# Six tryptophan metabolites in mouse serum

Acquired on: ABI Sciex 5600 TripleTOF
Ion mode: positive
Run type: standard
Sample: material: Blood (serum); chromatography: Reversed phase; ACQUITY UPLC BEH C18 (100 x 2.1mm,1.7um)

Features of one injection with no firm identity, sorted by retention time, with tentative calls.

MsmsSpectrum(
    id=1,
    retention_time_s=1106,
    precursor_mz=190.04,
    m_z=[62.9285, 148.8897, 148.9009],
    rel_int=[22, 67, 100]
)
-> Reads as inorganic or metal-containing ion. A better scan would help confirm this.

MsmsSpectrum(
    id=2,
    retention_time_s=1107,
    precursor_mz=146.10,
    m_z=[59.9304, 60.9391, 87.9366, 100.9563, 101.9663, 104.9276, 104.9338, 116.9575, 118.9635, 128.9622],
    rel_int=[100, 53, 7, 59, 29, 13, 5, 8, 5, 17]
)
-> Reads as inorganic or metal-containing ion.

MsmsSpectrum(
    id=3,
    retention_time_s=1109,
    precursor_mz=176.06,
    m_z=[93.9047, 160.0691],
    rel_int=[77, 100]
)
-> Reads as inorganic or metal-containing ion. A better scan would help confirm this.

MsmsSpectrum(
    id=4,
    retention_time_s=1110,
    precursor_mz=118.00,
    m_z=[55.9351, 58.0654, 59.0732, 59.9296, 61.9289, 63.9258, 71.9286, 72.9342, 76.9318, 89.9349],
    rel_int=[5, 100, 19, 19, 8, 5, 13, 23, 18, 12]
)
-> Reads as inorganic or metal-containing ion. A better scan would help confirm this.

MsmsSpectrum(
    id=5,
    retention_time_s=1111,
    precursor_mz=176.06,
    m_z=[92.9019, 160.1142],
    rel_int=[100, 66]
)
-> Reads as inorganic or metal-containing ion. A better scan would help confirm this.

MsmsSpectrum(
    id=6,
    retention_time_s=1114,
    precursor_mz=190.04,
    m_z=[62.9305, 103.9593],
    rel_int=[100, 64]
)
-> Reads as inorganic or metal-containing ion. A better scan would help confirm this.

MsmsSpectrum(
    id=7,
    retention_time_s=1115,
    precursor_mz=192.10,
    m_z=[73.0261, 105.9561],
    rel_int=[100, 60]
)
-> Reads as inorganic or metal-containing ion. A better scan would help confirm this.

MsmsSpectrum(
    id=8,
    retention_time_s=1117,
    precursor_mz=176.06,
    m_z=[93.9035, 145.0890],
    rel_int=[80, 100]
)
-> Reads as inorganic or metal-containing ion. A better scan would help confirm this.

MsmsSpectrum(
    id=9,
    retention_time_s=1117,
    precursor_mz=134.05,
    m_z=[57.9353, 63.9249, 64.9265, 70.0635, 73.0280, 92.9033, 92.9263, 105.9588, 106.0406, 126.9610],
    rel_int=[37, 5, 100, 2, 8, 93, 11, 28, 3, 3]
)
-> Reads as inorganic or metal-containing ion.

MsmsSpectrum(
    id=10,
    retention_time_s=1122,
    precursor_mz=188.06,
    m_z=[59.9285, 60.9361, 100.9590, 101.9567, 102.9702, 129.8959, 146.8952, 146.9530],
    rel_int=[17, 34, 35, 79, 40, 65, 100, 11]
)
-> Reads as inorganic or metal-containing ion.

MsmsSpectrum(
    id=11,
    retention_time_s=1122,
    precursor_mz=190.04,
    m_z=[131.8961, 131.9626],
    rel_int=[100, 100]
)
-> Reads as inorganic or metal-containing ion. A better scan would help confirm this.

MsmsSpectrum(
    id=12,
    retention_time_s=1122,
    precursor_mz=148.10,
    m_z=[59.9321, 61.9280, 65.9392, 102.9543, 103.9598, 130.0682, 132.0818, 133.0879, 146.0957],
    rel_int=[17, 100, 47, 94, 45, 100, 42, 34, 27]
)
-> Reads as inorganic or metal-containing ion.

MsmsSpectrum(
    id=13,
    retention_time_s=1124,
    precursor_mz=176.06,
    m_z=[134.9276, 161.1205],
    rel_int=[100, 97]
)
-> Reads as inorganic or metal-containing ion. A better scan would help confirm this.

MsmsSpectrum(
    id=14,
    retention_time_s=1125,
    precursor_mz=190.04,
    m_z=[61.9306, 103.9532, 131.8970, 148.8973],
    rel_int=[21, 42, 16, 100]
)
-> Reads as inorganic or metal-containing ion. A better scan would help confirm this.

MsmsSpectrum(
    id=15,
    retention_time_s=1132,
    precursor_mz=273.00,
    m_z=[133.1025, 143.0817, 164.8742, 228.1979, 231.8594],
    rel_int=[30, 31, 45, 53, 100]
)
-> Reads as inorganic or metal-containing ion. A better scan would help confirm this.

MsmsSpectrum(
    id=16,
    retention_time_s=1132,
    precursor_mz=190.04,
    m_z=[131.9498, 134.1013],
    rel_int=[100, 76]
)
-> Reads as inorganic or metal-containing ion. A better scan would help confirm this.

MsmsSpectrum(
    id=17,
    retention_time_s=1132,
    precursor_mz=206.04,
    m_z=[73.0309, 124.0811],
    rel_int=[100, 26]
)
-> Reads as inorganic or metal-containing ion. A better scan would help confirm this.

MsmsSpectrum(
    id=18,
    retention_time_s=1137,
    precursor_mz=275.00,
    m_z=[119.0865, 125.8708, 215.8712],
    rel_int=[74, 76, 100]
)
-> Reads as inorganic or metal-containing ion. A better scan would help confirm this.

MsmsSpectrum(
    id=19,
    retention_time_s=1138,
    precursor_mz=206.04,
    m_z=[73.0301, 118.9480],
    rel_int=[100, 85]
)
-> Reads as inorganic or metal-containing ion. A better scan would help confirm this.

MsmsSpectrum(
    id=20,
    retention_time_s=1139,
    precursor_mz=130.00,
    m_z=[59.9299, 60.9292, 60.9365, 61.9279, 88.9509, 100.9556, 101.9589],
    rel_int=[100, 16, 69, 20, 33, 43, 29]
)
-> Reads as inorganic or metal-containing ion.

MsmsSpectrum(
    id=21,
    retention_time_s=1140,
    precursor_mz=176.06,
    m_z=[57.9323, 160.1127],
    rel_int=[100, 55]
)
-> Reads as inorganic or metal-containing ion. A better scan would help confirm this.

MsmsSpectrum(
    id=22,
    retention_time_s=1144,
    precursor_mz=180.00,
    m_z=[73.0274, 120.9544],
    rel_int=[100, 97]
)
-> Reads as inorganic or metal-containing ion. A better scan would help confirm this.

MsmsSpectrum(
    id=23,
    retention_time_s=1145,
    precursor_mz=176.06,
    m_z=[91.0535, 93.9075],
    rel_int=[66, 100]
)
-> Reads as inorganic or metal-containing ion. A better scan would help confirm this.

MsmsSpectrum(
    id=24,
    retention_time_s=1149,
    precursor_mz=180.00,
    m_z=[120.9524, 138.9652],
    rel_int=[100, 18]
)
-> Reads as inorganic or metal-containing ion. A better scan would help confirm this.

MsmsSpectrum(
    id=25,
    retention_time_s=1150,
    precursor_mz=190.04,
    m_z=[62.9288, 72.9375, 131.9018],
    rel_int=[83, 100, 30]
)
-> Reads as inorganic or metal-containing ion. A better scan would help confirm this.

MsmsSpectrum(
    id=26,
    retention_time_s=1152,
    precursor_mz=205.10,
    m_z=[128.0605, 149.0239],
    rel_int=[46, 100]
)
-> Reads as inorganic or metal-containing ion. A better scan would help confirm this.

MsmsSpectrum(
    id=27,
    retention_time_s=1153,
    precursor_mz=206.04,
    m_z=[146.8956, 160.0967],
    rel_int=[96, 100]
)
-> Reads as siloxane background ion. A better scan would help confirm this.

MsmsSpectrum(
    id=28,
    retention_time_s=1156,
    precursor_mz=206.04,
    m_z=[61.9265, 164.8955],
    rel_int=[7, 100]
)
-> Reads as inorganic or metal-containing ion. A better scan would help confirm this.

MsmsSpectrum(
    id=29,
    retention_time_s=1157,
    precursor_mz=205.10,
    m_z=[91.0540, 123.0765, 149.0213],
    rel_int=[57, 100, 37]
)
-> Reads as inorganic or metal-containing ion. A better scan would help confirm this.

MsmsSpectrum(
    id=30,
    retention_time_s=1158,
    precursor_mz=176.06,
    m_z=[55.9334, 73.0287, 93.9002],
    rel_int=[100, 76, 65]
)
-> Reads as inorganic or metal-containing ion. A better scan would help confirm this.

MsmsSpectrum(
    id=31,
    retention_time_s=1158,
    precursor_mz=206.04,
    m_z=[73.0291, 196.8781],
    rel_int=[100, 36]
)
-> Reads as inorganic or metal-containing ion. A better scan would help confirm this.

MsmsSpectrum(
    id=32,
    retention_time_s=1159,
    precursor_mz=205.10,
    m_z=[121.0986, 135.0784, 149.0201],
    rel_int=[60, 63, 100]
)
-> Reads as inorganic or metal-containing ion. A better scan would help confirm this.

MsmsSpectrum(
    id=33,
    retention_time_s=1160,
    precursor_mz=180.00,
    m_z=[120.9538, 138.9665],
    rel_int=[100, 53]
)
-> Reads as inorganic or metal-containing ion. A better scan would help confirm this.

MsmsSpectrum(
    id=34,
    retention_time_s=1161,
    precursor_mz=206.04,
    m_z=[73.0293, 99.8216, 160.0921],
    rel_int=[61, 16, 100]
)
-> Reads as siloxane background ion. A better scan would help confirm this.
